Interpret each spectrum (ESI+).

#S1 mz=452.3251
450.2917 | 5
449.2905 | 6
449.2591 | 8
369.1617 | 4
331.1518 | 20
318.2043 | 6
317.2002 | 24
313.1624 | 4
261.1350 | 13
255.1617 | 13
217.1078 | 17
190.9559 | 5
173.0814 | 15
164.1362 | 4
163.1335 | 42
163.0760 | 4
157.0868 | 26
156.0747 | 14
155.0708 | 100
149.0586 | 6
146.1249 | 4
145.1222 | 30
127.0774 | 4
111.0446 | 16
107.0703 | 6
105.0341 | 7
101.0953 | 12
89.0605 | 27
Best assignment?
Tentatively Bis[2-(2-butoxyethoxy)ethyl] hexandioate, CCCCOCCOCCOC(=O)CCCCC(=O)OCCOCCOCCCC (C22H42O8, [M+NH4]+). Estimated probability 0.63. It comes off at 6.7 min.
Candidates for C22H42O8 [M+NH4]+, with the chance of each: Bis[2-(2-butoxyethoxy)ethyl] hexandioate, CCCCOCCOCCOC(=O)CCCCC(=O)OCCOCCOCCCC: 0.63 | bis[2-[2-(2-methylpropoxy)ethoxy]ethyl] hexanedioate, CC(C)COCCOCCOC(=O)CCCCC(=O)OCCOCCOCC(C)C: 0.07 | bis[2-(2-butoxyethoxy)ethyl] 2-propylpropanedioate, CCCCOCCOCCOC(=O)C(CCC)C(=O)OCCOCCOCCCC: 0.04 | other: 0.26
Fragment ions: 217.1078 C10H17O5+ | 173.0814 C8H13O4+ | 163.1335 C8H19O3+ | 163.0760 C10H11O2+ | 157.0868 C8H13O3+ | 155.0708 C8H11O3+ | 149.0586 C9H9O2+ | 145.1222 C8H17O2+ | 111.0446 C6H7O2+ | 107.0703 C4H11O3+ | 105.0341 C7H5O+ | 101.0953 C6H13O+ | 89.0605 C4H9O2+

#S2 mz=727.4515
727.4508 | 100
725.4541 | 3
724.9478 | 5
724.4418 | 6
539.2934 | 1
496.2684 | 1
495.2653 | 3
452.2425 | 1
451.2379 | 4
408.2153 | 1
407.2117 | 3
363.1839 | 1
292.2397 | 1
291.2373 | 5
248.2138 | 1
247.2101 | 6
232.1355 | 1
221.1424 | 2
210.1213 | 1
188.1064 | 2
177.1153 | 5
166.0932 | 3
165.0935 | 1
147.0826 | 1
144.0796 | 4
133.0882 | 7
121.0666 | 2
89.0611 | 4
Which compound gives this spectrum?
By mass alone: 89.0611 C4H9O2+. Formula: undetermined. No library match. It comes off at 6.9 min.

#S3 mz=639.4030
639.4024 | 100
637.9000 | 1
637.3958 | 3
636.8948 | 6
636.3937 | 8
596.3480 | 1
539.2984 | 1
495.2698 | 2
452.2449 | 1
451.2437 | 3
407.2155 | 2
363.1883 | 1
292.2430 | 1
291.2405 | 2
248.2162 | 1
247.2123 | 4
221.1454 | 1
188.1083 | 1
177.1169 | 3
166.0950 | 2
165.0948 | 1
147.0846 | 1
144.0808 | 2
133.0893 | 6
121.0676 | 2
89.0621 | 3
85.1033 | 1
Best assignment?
Best ion formula, uncertain: C33H60NaO10+. This ion alone may not settle the call. It comes off at 6.9 min.

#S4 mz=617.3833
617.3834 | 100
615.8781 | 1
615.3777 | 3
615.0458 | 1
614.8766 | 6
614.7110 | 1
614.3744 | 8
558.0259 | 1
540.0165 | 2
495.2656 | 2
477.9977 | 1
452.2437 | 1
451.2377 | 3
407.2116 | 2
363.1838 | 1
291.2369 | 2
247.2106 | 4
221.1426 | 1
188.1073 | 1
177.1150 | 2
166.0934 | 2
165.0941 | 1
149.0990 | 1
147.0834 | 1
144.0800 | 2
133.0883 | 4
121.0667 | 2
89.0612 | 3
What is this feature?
By mass alone: 89.0612 C4H9O2+. Formula: undetermined. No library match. It comes off at 7.0 min.

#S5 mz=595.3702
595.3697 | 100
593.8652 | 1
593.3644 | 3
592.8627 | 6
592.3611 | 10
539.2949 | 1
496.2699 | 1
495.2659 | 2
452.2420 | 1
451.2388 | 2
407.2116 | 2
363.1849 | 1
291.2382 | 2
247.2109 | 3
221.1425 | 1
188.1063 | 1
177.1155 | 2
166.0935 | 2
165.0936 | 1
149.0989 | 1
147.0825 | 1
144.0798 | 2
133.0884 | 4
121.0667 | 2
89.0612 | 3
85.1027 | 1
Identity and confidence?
By mass alone: 89.0612 C4H9O2+, 85.1027 C6H13+. Formula: undetermined. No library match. It comes off at 7.0 min.

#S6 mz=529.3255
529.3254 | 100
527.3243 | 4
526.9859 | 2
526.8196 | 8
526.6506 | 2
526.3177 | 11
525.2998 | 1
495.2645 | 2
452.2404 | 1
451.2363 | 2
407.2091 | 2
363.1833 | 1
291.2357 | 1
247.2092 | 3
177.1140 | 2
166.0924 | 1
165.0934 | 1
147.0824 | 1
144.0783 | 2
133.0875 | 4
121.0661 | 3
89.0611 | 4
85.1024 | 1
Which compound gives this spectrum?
Best ion formula, uncertain: C26H51NaO7P+. This ion alone may not settle the call. It comes off at 7.0 min.

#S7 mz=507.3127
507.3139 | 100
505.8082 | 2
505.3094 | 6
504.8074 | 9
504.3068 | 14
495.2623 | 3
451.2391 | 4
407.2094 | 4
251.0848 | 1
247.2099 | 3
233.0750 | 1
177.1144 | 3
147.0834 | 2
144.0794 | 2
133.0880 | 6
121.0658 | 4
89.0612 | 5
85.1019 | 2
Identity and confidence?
By mass alone: 89.0612 C4H9O2+, 85.1019 C6H13+. Formula: undetermined. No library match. It comes off at 7.0 min.

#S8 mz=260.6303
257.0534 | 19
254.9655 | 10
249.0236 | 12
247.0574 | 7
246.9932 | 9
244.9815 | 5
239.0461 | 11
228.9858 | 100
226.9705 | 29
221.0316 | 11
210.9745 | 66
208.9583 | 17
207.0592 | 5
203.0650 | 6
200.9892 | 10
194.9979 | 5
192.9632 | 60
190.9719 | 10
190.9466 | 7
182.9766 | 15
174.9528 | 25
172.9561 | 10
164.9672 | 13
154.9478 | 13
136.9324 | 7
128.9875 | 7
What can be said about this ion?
Reads as inorganic or metal-containing ion. Estimated probability 0.80. It comes off at 7.5 min.

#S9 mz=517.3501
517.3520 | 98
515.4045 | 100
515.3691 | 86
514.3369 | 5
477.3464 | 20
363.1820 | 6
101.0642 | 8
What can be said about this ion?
Best ion formula, uncertain: C29H50NaO6+. This ion alone may not settle the call. Much of the strong signal is not assigned to this ion. It comes off at 8.0 min.

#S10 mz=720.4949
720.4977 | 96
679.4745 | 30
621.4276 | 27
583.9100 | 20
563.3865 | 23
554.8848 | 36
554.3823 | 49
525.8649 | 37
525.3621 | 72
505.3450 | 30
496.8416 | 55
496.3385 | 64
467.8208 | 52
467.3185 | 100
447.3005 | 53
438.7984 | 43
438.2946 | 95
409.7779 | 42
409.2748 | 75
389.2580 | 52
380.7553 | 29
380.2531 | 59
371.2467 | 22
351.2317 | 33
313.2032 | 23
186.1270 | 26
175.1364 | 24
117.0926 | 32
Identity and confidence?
Formula candidates: C41H71NO7P+, score 0.25. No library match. It comes off at 9.5 min.

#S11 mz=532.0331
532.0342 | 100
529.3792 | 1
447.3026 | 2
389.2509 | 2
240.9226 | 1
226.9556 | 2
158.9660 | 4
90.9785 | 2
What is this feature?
Reads as inorganic or metal-containing ion. Estimated probability 0.80. It comes off at 9.6 min.

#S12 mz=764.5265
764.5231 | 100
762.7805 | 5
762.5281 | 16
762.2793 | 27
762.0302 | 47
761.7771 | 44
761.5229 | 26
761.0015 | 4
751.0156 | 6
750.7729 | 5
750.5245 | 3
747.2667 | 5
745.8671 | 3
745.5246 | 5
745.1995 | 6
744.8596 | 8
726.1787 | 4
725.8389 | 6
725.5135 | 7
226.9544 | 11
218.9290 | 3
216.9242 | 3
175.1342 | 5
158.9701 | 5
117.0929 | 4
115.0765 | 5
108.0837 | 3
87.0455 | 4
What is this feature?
By mass alone: 87.0455 C4H7O2+. Formula: undetermined. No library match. It comes off at 9.7 min.

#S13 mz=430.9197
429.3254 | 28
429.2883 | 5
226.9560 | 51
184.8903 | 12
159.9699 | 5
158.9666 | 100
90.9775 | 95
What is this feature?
Reads as inorganic or metal-containing ion. Estimated probability 0.80. It comes off at 9.9 min.

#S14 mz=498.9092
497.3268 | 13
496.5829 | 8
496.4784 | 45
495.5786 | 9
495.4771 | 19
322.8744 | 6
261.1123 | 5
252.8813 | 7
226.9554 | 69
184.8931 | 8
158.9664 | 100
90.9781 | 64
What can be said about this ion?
Reads as inorganic or metal-containing ion. Estimated probability 0.80. It comes off at 9.9 min.

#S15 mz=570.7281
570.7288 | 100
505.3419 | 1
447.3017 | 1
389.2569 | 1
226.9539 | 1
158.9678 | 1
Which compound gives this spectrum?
Reads as inorganic or metal-containing ion. This scan alone may not settle the call. Estimated probability 0.67. It comes off at 10.0 min.

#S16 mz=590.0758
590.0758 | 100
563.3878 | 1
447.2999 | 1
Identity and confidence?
Reads as inorganic or metal-containing ion. This scan alone may not settle the call. Estimated probability 0.76. It comes off at 10.3 min.

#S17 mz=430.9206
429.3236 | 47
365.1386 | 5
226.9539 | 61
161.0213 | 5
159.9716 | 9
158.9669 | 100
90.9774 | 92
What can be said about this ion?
Reads as inorganic or metal-containing ion. Estimated probability 0.80. It comes off at 10.4 min.

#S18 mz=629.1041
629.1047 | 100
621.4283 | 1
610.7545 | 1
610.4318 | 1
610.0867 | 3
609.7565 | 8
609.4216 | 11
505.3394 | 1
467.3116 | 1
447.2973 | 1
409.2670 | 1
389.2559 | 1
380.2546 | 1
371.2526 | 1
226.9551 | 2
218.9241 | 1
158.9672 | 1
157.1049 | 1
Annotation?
Reads as inorganic or metal-containing ion. This scan alone may not settle the call. Estimated probability 0.70. It comes off at 10.6 min.

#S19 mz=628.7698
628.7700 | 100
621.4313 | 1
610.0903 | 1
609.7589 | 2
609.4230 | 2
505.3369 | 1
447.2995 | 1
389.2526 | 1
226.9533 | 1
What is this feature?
Reads as inorganic or metal-containing ion. This scan alone may not settle the call. Estimated probability 0.51. It comes off at 10.6 min.

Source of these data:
Species: Homo sapiens
Mass spectrometer: impact
Study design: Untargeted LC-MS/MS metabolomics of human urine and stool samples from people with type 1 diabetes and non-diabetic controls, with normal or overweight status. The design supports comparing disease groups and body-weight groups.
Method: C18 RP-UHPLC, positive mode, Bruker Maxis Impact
Material: Urine
Data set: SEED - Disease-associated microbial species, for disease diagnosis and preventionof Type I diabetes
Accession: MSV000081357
